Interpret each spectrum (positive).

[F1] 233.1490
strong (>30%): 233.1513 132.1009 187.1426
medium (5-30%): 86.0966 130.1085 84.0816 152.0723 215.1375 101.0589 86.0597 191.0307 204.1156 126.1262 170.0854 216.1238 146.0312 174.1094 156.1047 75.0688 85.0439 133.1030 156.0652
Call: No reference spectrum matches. No formula scored well. Neutral losses: H2O to 215.1375, CH2O2 to 187.1426. By mass alone: 86.0966 C5H12N+, 86.0597 C4H8NO+. Possible markers: 86.0966 (leucine or isoleucine immonium). Eluted at 33 s.

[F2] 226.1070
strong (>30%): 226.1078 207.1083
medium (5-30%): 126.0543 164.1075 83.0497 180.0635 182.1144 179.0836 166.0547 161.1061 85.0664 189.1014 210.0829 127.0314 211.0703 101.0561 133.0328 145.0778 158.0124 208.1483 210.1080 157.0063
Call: Best ion formula, uncertain: C11H16NO4+. Eluted at 39 s.

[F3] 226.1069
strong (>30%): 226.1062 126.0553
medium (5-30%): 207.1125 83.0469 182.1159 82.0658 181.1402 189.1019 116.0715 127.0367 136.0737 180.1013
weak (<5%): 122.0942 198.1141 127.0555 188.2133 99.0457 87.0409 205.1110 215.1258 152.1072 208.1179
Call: Best ion formula, uncertain: C11H16NO4+. Eluted at 40 s.

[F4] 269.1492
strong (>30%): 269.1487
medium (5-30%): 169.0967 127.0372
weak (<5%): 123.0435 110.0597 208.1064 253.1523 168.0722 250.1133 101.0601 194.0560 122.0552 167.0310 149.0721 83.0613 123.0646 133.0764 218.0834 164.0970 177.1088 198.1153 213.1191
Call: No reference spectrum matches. No formula scored well. By mass alone: 169.0967 C8H13N2O2+, 123.0435 C7H7O2+, 110.0597 C6H8NO+, 101.0601 C5H9O2+. Eluted at 33 s.

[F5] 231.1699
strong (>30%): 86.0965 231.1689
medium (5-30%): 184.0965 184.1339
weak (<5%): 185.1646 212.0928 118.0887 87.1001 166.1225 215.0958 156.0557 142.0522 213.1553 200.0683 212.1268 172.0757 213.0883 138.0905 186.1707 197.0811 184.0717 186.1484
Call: Likely formula C11H22N2O3 ([M+H]+, ion C11H23N2O3+). Class: Carboxylic acids and derivatives. A better scan would help confirm this. (p = 0.92). Eluted at 43 s.
Peak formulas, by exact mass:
86.0965 = C5H12N+
185.1646 = C10H21N2O+ (loss of CH2O2)
231.1689 = precursor
Ranked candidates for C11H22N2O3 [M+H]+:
CCCCNCC(=O)NC(C(=O)O)C(C)C (30%)
H-Ile-Val-OH, CCC(C)C(N)C(=O)NC(C(=O)O)C(C)C (3%)
Valylleucine, CC(C)CC(NC(=O)C(N)C(C)C)C(=O)O (3%)
other (64%)

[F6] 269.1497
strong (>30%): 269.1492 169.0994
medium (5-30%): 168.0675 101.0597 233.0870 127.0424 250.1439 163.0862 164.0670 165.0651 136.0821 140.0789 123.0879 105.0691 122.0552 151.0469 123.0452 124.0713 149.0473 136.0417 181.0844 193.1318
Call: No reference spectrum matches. No formula scored well. By mass alone: 105.0691 C8H9+, 101.0597 C5H9O2+. Eluted at 35 s.

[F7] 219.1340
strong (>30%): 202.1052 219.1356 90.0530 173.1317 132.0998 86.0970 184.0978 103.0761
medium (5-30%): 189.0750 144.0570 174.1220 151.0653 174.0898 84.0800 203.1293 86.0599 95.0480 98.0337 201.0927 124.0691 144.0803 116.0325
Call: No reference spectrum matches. No formula scored well. Neutral losses: H2O + NH3 to 184.0978. By mass alone: 86.0599 C4H8NO+, 84.0800 C5H10N+. Possible markers: 84.0800 (lysine or pipecolate immonium). Eluted at 35 s.

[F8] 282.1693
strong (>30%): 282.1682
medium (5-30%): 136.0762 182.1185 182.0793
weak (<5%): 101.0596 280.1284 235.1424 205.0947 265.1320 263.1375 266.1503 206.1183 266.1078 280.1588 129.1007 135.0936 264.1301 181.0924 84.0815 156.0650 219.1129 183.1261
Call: Likely formula C15H23NO4 ([M+H]+, ion C15H24NO4+). Eluted at 38 s.

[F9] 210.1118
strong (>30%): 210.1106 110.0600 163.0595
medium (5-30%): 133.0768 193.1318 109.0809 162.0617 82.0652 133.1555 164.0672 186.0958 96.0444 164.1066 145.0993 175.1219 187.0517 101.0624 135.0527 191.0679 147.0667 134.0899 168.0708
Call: Likely formula C11H15NO3 ([M+H]+, ion C11H16NO3+). Eluted at 38 s.

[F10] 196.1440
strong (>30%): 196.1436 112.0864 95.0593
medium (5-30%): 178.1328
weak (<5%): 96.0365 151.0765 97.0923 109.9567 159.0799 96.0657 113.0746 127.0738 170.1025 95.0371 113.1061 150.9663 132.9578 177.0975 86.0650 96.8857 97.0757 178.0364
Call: Likely formula C10H17N3O ([M+H]+, ion C10H18N3O+). A better scan would help confirm this. (p = 0.91). Eluted at 42 s.
Peak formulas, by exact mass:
95.0593 = C5H7N2+
112.0864 = C5H10N3+ (loss of C5H8O)
113.1061 = C6H13N2+ (loss of C4H5NO)
178.1328 = C10H16N3+ (loss of H2O)
196.1436 = precursor

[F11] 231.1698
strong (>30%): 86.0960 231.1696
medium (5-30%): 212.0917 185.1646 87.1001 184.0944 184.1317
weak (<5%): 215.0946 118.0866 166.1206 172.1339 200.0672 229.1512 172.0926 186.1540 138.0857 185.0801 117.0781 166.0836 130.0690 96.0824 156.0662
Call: Likely formula C11H22N2O3 ([M+H]+, ion C11H23N2O3+). Class: Carboxylic acids and derivatives. A better scan would help confirm this. (p = 0.86). Eluted at 42 s.
Peak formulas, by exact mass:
86.0960 = C5H12N+
185.1646 = C10H21N2O+ (loss of CH2O2)
231.1696 = precursor
Ranked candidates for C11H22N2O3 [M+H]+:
Leucylvaline, CC(C)CC(N)C(=O)NC(C(=O)O)C(C)C (6%)
H-Ile-Val-OH, CCC(C)C(N)C(=O)NC(C(=O)O)C(C)C (4%)
other (90%)

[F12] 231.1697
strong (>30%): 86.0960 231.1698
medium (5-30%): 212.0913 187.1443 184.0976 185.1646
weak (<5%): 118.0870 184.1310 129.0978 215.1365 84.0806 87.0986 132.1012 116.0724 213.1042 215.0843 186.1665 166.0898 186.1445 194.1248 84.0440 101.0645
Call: [M+H]+ of C11H22N2O3; probably ValylIsoleucine, CCC(C)C(NC(=O)C(N)C(C)C)C(=O)O or a near isomer. Class: Carboxylic acids and derivatives. A better scan would help confirm this. (p = 0.72). Eluted at 41 s.
Peak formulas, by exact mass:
86.0960 = C5H12N+
185.1646 = C10H21N2O+ (loss of CH2O2)
187.1443 = C9H19N2O2+ (loss of C2H4O)
231.1698 = precursor

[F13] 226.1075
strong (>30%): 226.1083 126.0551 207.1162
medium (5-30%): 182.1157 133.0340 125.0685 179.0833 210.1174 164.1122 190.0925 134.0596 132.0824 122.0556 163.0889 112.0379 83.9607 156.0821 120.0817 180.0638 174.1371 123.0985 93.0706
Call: Best ion formula, uncertain: C11H16NO4+. A better scan would help confirm this. Eluted at 37 s.

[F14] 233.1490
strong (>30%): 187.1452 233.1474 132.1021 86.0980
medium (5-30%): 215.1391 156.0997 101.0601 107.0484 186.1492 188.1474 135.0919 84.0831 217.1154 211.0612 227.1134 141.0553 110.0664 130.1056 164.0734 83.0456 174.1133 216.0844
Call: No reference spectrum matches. No formula scored well. Neutral losses: H2O to 215.1391. By mass alone: 132.1021 C6H14NO2+, 101.0601 C5H9O2+. Eluted at 34 s.

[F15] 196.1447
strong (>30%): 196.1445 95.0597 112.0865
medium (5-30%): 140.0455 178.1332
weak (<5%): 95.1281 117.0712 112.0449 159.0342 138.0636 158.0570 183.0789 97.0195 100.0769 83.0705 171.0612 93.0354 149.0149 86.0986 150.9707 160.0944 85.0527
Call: Likely formula C10H17N3O ([M+H]+, ion C10H18N3O+). (p = 0.80). Eluted at 45 s.
Peak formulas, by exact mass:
95.0597 = C5H7N2+
112.0865 = C5H10N3+ (loss of C5H8O)
178.1332 = C10H16N3+ (loss of H2O)
196.1445 = precursor

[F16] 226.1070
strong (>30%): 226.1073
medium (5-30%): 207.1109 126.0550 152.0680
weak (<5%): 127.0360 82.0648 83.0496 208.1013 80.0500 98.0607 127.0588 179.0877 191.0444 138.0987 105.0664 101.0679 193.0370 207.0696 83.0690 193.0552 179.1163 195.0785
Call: Likely formula C11H15NO4 ([M+H]+, ion C11H16NO4+). Eluted at 41 s.

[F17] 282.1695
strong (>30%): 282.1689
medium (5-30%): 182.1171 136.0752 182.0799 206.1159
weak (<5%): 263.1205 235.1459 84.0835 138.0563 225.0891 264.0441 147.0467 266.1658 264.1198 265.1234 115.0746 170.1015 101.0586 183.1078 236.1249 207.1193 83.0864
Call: Likely formula C15H23NO4 ([M+H]+, ion C15H24NO4+). Eluted at 37 s.

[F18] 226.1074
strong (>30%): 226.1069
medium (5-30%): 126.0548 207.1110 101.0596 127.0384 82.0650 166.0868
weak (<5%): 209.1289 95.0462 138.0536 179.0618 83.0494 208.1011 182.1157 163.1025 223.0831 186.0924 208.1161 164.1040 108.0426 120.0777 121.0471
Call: Best ion formula, uncertain: C11H16NO4+. A better scan would help confirm this. Eluted at 41 s.

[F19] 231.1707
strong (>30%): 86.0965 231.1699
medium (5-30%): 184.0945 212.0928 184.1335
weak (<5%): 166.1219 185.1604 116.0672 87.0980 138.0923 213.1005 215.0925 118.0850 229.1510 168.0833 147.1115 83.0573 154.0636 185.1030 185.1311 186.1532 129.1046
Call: Likely formula C11H22N2O3 ([M+H]+, ion C11H23N2O3+). Class: Carboxylic acids and derivatives. A better scan would help confirm this. (p = 0.85). Eluted at 45 s.
Peak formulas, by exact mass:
86.0965 = C5H12N+
166.1219 = C10H16NO+ (loss of CH7NO2)
184.1335 = C10H18NO2+ (loss of CH5NO)
231.1699 = precursor
Ranked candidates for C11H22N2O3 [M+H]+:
Leucylvaline, CC(C)CC(N)C(=O)NC(C(=O)O)C(C)C (6%)
H-Ile-Val-OH, CCC(C)C(N)C(=O)NC(C(=O)O)C(C)C (4%)
other (90%)

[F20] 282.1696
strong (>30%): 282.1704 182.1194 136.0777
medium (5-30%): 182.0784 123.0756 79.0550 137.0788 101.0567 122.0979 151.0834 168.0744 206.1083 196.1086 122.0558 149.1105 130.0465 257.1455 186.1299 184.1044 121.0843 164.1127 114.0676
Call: Best ion formula, uncertain: C15H24NO4+. Eluted at 36 s.

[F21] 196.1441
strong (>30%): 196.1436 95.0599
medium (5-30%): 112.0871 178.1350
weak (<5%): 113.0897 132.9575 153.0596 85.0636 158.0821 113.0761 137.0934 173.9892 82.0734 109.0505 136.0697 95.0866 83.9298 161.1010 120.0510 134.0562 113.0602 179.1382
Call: Likely formula C10H17N3O ([M+H]+, ion C10H18N3O+). A better scan would help confirm this. (p = 0.91). Eluted at 43 s.
Peak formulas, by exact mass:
95.0599 = C5H7N2+
112.0871 = C5H10N3+ (loss of C5H8O)
196.1436 = precursor

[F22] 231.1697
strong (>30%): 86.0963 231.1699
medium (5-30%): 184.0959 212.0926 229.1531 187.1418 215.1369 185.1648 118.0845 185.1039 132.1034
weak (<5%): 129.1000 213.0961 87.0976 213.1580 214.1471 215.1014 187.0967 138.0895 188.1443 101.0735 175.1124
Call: [M+H]+ of C11H22N2O3; probably ValylIsoleucine, CCC(C)C(NC(=O)C(N)C(C)C)C(=O)O or a near isomer. Class: Carboxylic acids and derivatives. A better scan would help confirm this. (p = 0.72). Eluted at 40 s.
Peak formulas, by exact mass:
86.0963 = C5H12N+
185.1648 = C10H21N2O+ (loss of CH2O2)
231.1699 = precursor

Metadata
Sample origin: Homo sapiens
Acquired on: maXis
Study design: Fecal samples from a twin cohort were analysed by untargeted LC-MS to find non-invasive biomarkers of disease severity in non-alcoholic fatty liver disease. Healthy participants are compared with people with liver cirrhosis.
Sample metadata: extract: methanol-water (1:1); material: feces; clinical group: liver cirrhosis; method: reverse phase C18, ESI positive, maXis II
Study: twin study
